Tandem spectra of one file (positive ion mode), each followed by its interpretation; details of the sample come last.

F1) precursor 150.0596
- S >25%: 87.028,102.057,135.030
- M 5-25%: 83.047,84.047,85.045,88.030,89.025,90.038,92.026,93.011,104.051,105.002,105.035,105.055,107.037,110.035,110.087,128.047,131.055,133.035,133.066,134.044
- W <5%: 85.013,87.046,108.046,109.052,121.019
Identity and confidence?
Tentative composition C5H12NO2S+. A better scan would help confirm this. Much of the strong signal is not assigned to this ion. RT 0.4 min.

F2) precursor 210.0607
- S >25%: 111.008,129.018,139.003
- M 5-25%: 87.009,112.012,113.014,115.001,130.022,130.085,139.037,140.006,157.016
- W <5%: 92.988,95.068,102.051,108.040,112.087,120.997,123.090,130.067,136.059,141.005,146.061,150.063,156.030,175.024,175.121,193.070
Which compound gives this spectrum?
Likely Citric acid, O=C(O)CC(O)(CC(=O)O)C(=O)O (C6H8O7, [M+NH4]+). Class: Carboxylic acids and derivatives. Confidence 0.77. RT 0.5 min.
Annotated peaks: m/z 87.009 C3H3O3+; m/z 111.008 C5H3O3+ (CH9NO4 lost); m/z 115.001 C4H3O4+ (C2H9NO3 lost); m/z 129.018 C5H5O4+ (CH7NO3 lost)
Ranked candidates for C6H8O7 [M+NH4]+: Citric acid, O=C(O)CC(O)(CC(=O)O)C(=O)O 77%; not listed 23%

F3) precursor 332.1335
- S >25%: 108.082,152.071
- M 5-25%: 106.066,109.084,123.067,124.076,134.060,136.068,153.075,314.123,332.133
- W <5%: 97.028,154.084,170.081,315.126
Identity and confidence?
Tentatively Pyridoxine + O-Hex, Cc1ncc(COC2OC(CO)C(O)C(O)C2O)c(CO)c1O or a related isomer (C14H21NO8, [M+H]+). Class: Pyridines and derivatives. Confidence 0.67. RT 0.6 min.
Annotated peaks: m/z 106.066 C7H8N+; m/z 108.082 C7H10N+; m/z 124.076 C7H10NO+; m/z 134.060 C8H8NO+; m/z 152.071 C8H10NO2+; m/z 170.081 C8H12NO3+; m/z 314.123 C14H20NO7+ (H2O lost); m/z 332.133 C14H22NO8+ (precursor)
Ranked candidates for C14H21NO8 [M+H]+: Pyridoxine + O-Hex, Cc1ncc(COC2OC(CO)C(O)C(O)C2O)c(CO)c1O 24%; Cc1ncc(COCC2OC(O)C(O)C(O)C2O)c(CO)c1O 6%; Cc1ncc(COC2(CO)OC(CO)C(O)C2O)c(CO)c1O 4%; not listed 66%

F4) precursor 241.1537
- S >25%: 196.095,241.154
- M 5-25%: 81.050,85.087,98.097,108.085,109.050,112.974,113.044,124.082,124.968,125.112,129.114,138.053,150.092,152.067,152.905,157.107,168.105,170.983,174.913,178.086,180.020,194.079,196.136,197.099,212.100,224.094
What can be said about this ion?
Tentative composition C12H21N2O3+. A better scan would help confirm this. RT 0.9 min.

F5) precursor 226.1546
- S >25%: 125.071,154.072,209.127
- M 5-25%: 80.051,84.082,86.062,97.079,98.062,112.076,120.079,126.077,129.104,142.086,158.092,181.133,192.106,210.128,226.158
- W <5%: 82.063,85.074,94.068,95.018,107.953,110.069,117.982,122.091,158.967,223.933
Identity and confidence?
Ion C11H20N3O2+, likely [M+H]+ of C11H19N3O2; structure open. Class: Carboxylic acids and derivatives. A better scan would help confirm this. Confidence 0.84. RT 1.0 min.
Annotated peaks: m/z 80.051 C5H6N+; m/z 84.082 C5H10N+; m/z 85.074 C4H9N2+; m/z 112.076 C6H10NO+; m/z 120.079 C8H10N+; m/z 125.071 C6H9N2O+; m/z 142.086 C7H12NO2+ (C4H8N2 lost); m/z 158.092 C6H12N3O2+ (C5H8 lost); m/z 181.133 C10H17N2O+ (CH3NO lost); m/z 209.127 C11H17N2O2+ (NH3 lost)
Ranked candidates for C11H19N3O2 [M+H]+: NCCCCC1NC(=O)C2CCCN2C1=O 35%; not listed 65%

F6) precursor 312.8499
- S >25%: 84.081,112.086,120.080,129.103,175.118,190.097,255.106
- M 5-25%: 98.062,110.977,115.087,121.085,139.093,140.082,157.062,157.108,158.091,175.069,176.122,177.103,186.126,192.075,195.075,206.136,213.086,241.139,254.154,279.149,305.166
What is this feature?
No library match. No formula scored well. Low-mass fragments fit 84.081 C5H10N+. Often a marker: 84.081 (lysine or pipecolate immonium); isomers are possible. RT 1.0 min.

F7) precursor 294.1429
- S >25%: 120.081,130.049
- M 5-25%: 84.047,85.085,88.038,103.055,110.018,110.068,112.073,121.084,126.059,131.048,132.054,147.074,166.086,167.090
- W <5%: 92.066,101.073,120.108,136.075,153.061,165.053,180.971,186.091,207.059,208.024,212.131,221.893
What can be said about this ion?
Ion C14H20N3O4+, likely [M+H]+ of C14H19N3O4; structure open. Class: Carboxylic acids and derivatives. Confidence 0.87. RT 1.4 min.
Annotated peaks: m/z 88.038 C3H6NO2+; m/z 103.055 C8H7+; m/z 120.081 C8H10N+; m/z 130.049 C5H8NO3+; m/z 136.075 C8H10NO+; m/z 166.086 C9H12NO2+; m/z 186.091 C12H12NO+
Ranked candidates for C14H19N3O4 [M+H]+: Phe-Gln, NC(=O)CCC(NC(=O)C(N)Cc1ccccc1)C(=O)O 18%; Phenylalanyl-Gamma-glutamate, NC(CCC(=O)NC(=O)C(N)Cc1ccccc1)C(=O)O 6%; NC(=O)C(Cc1ccccc1)NC(=O)CCC(N)C(=O)O 4%; not listed 72%

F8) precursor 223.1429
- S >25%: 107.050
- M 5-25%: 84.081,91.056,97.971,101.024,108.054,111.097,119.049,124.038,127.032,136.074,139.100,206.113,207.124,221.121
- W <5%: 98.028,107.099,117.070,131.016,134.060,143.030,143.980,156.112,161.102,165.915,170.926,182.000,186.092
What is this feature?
Tentative composition C12H19N2O2+. Confidence 0.55. RT 1.6 min.
Annotated peaks: m/z 84.081 C5H10N+; m/z 91.056 C7H7+; m/z 107.050 C7H7O+; m/z 117.070 C9H9+; m/z 119.049 C8H7O+; m/z 124.038 C6H6NO2+ (C6H13N lost); m/z 134.060 C8H8NO+ (C4H11NO lost); m/z 136.074 C8H10NO+ (C4H9NO lost)

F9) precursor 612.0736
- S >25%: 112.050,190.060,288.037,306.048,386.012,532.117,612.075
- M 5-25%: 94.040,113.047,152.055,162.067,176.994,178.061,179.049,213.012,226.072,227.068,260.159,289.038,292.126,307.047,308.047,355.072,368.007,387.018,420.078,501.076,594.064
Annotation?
Tentative composition C18H24N5O15P2+. Confidence 0.55. RT 1.7 min.
Annotated peaks: m/z 94.040 C4H4N3+; m/z 152.055 C4H10NO5+; m/z 176.994 C5H6O5P+; m/z 594.064 C18H22N5O14P2+ (H2O lost); m/z 612.075 C18H24N5O15P2+ (precursor)
Ranked candidates for C18H23N5O15P2 [M+H]+: Nc1ccn(C2OC3COP(=O)(O)OC4C(COP(=O)(O)OC3C2O)OC(n2ccc(=O)[nH]c2=O)C4O)c(=O)n1 8%; Nc1ccn(C2OC(COP(=O)(O)OC3C(COP(=O)=O)OC(n4ccc(=O)[nH]c4=O)C3O)C(O)C2O)c(=O)n1 4%; not listed 88%

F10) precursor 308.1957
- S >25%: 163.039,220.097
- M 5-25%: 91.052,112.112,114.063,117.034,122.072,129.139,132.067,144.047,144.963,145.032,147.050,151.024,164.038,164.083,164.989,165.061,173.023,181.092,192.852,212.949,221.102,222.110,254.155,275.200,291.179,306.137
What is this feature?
Ion C16H26N3O3+, likely [M+H]+ of C16H25N3O3; structure open. A better scan would help confirm this. Confidence 0.76. RT 1.8 min.
Annotated peaks: m/z 91.052 C2H7N2O2+; m/z 112.112 C7H14N+; m/z 117.034 C8H5O+; m/z 122.072 C6H8N3+; m/z 129.139 C7H17N2+; m/z 163.039 C9H7O3+; m/z 164.083 C8H10N3O+; m/z 220.097 C12H14NO3+ (C4H12N2 lost)
Ranked candidates for C16H25N3O3 [M+H]+: N-caffeoylspermidine, NCCCCNCCCNC(=O)C=Cc1ccc(O)c(O)c1 28%; NCCCNCCCCNC(=O)C=Cc1ccc(O)c(O)c1 (in silico) 3%; not listed 69%

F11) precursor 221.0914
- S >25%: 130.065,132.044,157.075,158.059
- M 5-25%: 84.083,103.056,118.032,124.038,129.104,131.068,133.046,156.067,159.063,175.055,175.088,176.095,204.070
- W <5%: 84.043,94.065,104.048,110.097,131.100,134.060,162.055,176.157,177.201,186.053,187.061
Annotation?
Tentatively Oxindolylalanine, NC(CC1C(=O)Nc2ccccc21)C(=O)O (C11H12N2O3, [M+H]+). Confidence 0.53. RT 1.8 min.
Annotated peaks: m/z 84.043 C4H6NO+; m/z 124.038 C6H6NO2+ (C5H7NO lost); m/z 130.065 C9H8N+ (C2H5NO3 lost); m/z 132.044 C8H6NO+ (C3H7NO2 lost); m/z 134.060 C8H8NO+ (C3H5NO2 lost); m/z 157.075 C10H9N2+ (CH2O2 + H2O lost); m/z 158.059 C10H8NO+ (CH5NO2 lost); m/z 162.055 C9H8NO2+ (C2H5NO lost); m/z 175.088 C10H11N2O+ (CH2O2 lost)
Ranked candidates for C11H12N2O3 [M+H]+: Oxindolylalanine, NC(CC1C(=O)Nc2ccccc21)C(=O)O 53%; 2-amino-3-(3-hydroxyindol-3-yl)propanoic acid, NC(CC1(O)C=Nc2ccccc21)C(=O)O 3%; NC1CC2(O)C(O)c3ccccc3N2C1=O (in silico) 3%; not listed 41%

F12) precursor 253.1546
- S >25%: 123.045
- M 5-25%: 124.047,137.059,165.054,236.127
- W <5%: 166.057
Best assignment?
Likely N-(4-aminobutyl)-3-(3,4-dihydroxyphenyl)propanimidic acid, NCCCCNC(=O)CCc1ccc(O)c(O)c1 (C13H20N2O3, [M+H]+). Class: Phenols. Confidence 0.73. RT 1.9 min.
Annotated peaks: m/z 123.045 C7H7O2+ (piece *Cc1ccc(O)c(O)c1); m/z 137.059 C8H9O2+ (piece *CCc1ccc(O)c(O)c1); m/z 165.054 C9H9O3+ (piece *C(=O)CCc1ccc(O)c(O)c1); m/z 236.127 C13H18NO3+ (NH3 lost)
Ranked candidates for C13H20N2O3 [M+H]+: N-(4-aminobutyl)-3-(3,4-dihydroxyphenyl)propanimidic acid, NCCCCNC(=O)CCc1ccc(O)c(O)c1 73%; not listed 27%

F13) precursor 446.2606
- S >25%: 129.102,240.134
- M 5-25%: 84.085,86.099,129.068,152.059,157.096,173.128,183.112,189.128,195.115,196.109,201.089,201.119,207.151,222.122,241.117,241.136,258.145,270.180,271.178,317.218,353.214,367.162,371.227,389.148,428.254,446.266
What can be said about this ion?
Tentative composition C19H36N5O7+. This spectrum alone may not be enough to confirm it. Confidence 0.62. RT 1.9 min.
Annotated peaks: m/z 129.068 C10H9+; m/z 157.096 C7H13N2O2+; m/z 173.128 C8H17N2O2+; m/z 183.112 C9H15N2O2+; m/z 189.128 C13H17O+; m/z 195.115 C15H15+; m/z 196.109 C9H14N3O2+; m/z 201.089 C8H13N2O4+; m/z 207.151 C12H19N2O+; m/z 240.134 C11H18N3O3+; m/z 241.117 C11H17N2O4+; m/z 258.145 C11H20N3O4+; m/z 270.180 C13H24N3O3+; m/z 317.218 C14H29N4O4+; m/z 371.227 C17H31N4O5+ (C2H5NO2 lost); m/z 428.254 C19H34N5O6+ (H2O lost)

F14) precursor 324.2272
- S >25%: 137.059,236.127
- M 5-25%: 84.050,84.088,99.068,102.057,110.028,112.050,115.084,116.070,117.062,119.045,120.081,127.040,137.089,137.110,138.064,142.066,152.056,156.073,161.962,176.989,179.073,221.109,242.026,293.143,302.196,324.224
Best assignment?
Ion C17H30N3O3+, likely [M+H]+ of C17H29N3O3; structure open. A better scan would help confirm this. Confidence 0.89. RT 2.0 min.
Annotated peaks: m/z 112.050 C4H6N3O+; m/z 116.070 C5H10NO2+; m/z 119.045 C3H7N2O3+; m/z 120.081 C8H10N+; m/z 127.040 C6H7O3+; m/z 137.059 C8H9O2+; m/z 142.066 C10H8N+; m/z 236.127 C13H18NO3+ (C4H12N2 lost)
Ranked candidates for C17H29N3O3 [M+H]+: COc1cc(CCC(=O)NCCCNCCCCN)ccc1O (in silico) 6%; COc1ccc(CCC(=O)NCCCNCCCCN)cc1O (in silico) 3%; COc1cc(CCC(=O)NCCCCNCCCN)ccc1O (in silico) 3%; not listed 88%

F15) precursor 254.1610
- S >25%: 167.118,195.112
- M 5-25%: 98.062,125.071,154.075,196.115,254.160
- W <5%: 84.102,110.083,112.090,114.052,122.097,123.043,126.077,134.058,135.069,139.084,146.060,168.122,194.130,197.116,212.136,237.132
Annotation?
Tentatively Verpacamide A, NC(N)=NCCCC1NC(=O)C2CCCN2C1=O or a related isomer (C11H19N5O2, [M+H]+). Class: Carboxylic acids and derivatives. Confidence 0.65. RT 2.0 min.
Annotated peaks: m/z 98.062 C5H8NO+; m/z 123.043 C7H7O2+; m/z 125.071 C6H9N2O+; m/z 167.118 C9H15N2O+ (C2H5N3O lost); m/z 254.160 C11H20N5O2+ (precursor)
Ranked candidates for C11H19N5O2 [M+H]+: Verpacamide A, NC(N)=NCCCC1NC(=O)C2CCCN2C1=O 65%; not listed 35%

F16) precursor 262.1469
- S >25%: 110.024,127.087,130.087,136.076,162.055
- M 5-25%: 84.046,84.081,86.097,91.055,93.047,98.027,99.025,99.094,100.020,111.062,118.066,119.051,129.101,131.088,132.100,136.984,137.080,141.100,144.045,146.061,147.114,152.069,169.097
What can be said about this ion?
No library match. Formula candidates: C12H24NO3S+ 0.24. Low-mass fragments fit 118.066 C8H8N+, 110.024 C5H4NO2+, 86.097 C5H12N+, 84.081 C5H10N+. Often a marker: 84.081 (lysine or pipecolate immonium); isomers are possible. RT 2.0 min.

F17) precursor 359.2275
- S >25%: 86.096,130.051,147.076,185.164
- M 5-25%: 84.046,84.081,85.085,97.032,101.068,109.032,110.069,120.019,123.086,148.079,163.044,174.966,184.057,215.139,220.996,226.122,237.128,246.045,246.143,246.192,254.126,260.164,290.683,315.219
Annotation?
Ion C16H31N4O5+, likely [M+H]+ of C16H30N4O5; structure open. A better scan would help confirm this. Confidence 0.83. RT 2.2 min.
Annotated peaks: m/z 84.046 C4H6NO+; m/z 84.081 C5H10N+; m/z 86.096 C5H12N+; m/z 130.051 C5H8NO3+; m/z 147.076 C5H11N2O3+; m/z 185.164 C10H21N2O+; m/z 215.139 C10H19N2O3+; m/z 226.122 C15H16NO+; m/z 246.143 C10H20N3O4+
Ranked candidates for C16H30N4O5 [M+H]+: Val-Leu-Gln, CC(C)CC(NC(=O)C(N)C(C)C)C(=O)NC(CCC(N)=O)C(=O)O 24%; Val-Ile-Gln, CCC(C)C(NC(=O)C(N)C(C)C)C(=O)NC(CCC(N)=O)C(=O)O 9%; not listed 67%

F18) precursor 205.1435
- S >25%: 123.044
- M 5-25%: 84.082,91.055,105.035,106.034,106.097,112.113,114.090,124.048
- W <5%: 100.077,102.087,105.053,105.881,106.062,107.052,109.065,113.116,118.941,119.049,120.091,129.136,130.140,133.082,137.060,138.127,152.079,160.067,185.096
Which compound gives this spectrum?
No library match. No formula scored well. Low-mass fragments fit 112.113 C7H14N+, 84.082 C5H10N+. RT 2.3 min.

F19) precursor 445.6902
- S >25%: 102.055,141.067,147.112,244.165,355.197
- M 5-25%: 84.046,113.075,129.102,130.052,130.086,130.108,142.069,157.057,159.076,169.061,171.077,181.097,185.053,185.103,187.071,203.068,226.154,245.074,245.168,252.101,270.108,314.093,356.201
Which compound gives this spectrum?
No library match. No formula scored well. Low-mass fragments fit 147.112 C6H15N2O2+, 102.055 C4H8NO2+, 84.046 C4H6NO+. Often a marker: 84.046 (glutamate or glutamine fragment); isomers are possible. RT 2.5 min.

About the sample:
Sample origin: Solanum tuberosum
Acquired on: maXis Impact
Study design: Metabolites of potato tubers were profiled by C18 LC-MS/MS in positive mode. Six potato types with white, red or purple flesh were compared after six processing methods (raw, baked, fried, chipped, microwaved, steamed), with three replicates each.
Preparation in this study: Potato samples processed by six cooking methods, extracted, 5 ul injected on C18 reversed-phase UHPLC, Bruker maXis Impact, positive-mode LC-MS/MS.
Method: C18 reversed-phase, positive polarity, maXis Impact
Treatment: Baked
Strain: Mountain Rose
Flesh color: Red
Material: potato tuber
Data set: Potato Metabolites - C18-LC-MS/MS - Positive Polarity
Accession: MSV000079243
